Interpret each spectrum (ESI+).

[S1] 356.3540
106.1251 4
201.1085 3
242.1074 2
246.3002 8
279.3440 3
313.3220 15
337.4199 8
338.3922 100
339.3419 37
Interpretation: Ion formula probably C22H46NO2+. Some main peaks are unassigned, so the spectrum may be mixed. tR 11.1 min.

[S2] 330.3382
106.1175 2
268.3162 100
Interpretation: The ion is C20H44NO2+. Some main peaks are unassigned, so the spectrum may be mixed. tR 11.1 min.

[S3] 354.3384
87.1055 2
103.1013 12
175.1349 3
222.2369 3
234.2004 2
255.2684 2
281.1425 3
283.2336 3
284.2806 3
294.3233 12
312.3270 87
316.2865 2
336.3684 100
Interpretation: Mass differences fit C2H2O to 312.3270. Ion formula probably C22H44NO2+. Some main peaks are unassigned, so the spectrum may be mixed. tR 11.2 min.

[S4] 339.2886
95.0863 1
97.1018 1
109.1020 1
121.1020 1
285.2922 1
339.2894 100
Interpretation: Likely formula C19H40O3 ([M+Na]+, ion C19H40NaO3+). Another ion of the same compound would help confirm this. (p = 0.72). tR 11.2 min.

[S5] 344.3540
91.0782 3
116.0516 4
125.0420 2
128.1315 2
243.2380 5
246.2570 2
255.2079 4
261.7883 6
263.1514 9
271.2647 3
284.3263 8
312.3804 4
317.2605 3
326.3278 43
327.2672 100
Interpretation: Ion formula probably C21H46NO2+. A better scan would help confirm this. Some main peaks are unassigned, so the spectrum may be mixed. tR 11.2 min.

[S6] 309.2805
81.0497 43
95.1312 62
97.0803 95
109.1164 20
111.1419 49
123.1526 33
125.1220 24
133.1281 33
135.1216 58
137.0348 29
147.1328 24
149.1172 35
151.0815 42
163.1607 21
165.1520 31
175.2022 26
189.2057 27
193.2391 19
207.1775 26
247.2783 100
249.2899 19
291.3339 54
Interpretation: Ion formula probably C20H37O2+. Some main peaks are unassigned, so the spectrum may be mixed. tR 11.2 min.

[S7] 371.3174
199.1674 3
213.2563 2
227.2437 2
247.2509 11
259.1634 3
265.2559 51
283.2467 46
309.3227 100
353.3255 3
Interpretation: The ion is C22H43O4+. A better scan would help confirm this. Some main peaks are unassigned, so the spectrum may be mixed. tR 11.2 min.

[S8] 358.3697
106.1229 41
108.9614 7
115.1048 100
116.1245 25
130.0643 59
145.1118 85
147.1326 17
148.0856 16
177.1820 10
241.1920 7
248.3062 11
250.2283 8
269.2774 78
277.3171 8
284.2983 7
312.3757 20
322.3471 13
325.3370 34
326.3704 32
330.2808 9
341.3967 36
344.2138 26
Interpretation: Ion formula probably C22H48NO2+. tR 11.2 min.

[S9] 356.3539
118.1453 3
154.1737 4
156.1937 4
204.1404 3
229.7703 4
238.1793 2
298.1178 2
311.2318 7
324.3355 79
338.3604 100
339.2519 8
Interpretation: Ion formula probably C22H46NO2+. Some main peaks are unassigned, so the spectrum may be mixed. tR 11.3 min.

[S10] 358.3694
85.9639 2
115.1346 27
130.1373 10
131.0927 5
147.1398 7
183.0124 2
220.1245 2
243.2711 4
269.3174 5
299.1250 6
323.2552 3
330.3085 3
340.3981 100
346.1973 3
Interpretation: Ion formula probably C22H48NO2+. tR 11.4 min.

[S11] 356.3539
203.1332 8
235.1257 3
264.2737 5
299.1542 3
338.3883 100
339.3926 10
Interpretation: Ion formula probably C22H46NO2+. Some main peaks are unassigned, so the spectrum may be mixed. tR 11.4 min.

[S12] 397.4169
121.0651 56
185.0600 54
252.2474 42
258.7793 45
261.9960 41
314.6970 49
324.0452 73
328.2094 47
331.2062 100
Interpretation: Ion formula probably C25H53N2O+. A better scan would help confirm this. tR 11.4 min.

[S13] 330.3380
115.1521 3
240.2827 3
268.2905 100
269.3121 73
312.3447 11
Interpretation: Ion formula probably C20H44NO2+. Some main peaks are unassigned, so the spectrum may be mixed. tR 11.5 min.

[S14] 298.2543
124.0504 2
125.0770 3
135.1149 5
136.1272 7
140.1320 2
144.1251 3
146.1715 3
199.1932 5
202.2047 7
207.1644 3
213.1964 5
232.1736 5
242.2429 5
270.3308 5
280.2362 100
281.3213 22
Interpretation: Ion formula probably C21H32N+. A better scan would help confirm this. Some main peaks are unassigned, so the spectrum may be mixed. tR 11.5 min.

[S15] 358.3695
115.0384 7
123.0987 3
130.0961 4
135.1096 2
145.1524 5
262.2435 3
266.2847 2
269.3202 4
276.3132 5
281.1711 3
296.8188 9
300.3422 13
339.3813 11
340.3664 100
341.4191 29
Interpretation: The ion is C22H48NO2+. Some main peaks are unassigned, so the spectrum may be mixed. tR 11.6 min.

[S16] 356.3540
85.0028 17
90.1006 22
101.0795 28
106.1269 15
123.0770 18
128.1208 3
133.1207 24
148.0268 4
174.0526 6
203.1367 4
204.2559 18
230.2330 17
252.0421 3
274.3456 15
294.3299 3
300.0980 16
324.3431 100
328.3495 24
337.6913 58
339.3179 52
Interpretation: Ion formula probably C22H46NO2+. Some main peaks are unassigned, so the spectrum may be mixed. tR 11.6 min.

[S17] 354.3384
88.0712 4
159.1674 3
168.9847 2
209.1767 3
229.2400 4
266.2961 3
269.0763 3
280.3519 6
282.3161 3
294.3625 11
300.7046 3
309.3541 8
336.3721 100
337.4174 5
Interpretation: Ion formula probably C22H44NO2+. Some main peaks are unassigned, so the spectrum may be mixed. tR 11.6 min.

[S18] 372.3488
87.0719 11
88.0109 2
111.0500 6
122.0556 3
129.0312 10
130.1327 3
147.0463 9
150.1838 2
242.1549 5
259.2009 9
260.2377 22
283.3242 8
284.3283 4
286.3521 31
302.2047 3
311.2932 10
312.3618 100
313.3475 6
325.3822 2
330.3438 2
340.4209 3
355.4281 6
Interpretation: Ion formula probably C22H46NO3+. tR 11.6 min.

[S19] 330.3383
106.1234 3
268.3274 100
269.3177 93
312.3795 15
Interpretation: Ion formula probably C20H44NO2+. Some main peaks are unassigned, so the spectrum may be mixed. tR 11.6 min.

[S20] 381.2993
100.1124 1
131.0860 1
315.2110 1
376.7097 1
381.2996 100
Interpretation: Ion formula probably C21H42NaO4+. Another ion of the same compound would help confirm this. tR 11.6 min.

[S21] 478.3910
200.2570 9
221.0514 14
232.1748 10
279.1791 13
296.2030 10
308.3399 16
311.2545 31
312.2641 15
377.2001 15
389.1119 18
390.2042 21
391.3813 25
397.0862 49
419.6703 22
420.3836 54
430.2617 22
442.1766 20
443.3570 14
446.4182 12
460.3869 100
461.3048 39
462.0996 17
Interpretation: Ion formula probably C29H52NO4+. Some main peaks are unassigned, so the spectrum may be mixed. tR 11.7 min.

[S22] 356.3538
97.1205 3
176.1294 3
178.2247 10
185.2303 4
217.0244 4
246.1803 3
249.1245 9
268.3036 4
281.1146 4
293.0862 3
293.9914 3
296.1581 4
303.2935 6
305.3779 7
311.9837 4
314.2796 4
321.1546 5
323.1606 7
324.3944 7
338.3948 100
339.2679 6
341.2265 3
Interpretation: Ion formula probably C22H46NO2+. Some main peaks are unassigned, so the spectrum may be mixed. tR 11.8 min.

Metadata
Sample origin: Homo sapiens
Mass spectrometer: LTQ Orbitrap Velos
Material: cells
Strain: HEK293T
Time: 48 h
Project: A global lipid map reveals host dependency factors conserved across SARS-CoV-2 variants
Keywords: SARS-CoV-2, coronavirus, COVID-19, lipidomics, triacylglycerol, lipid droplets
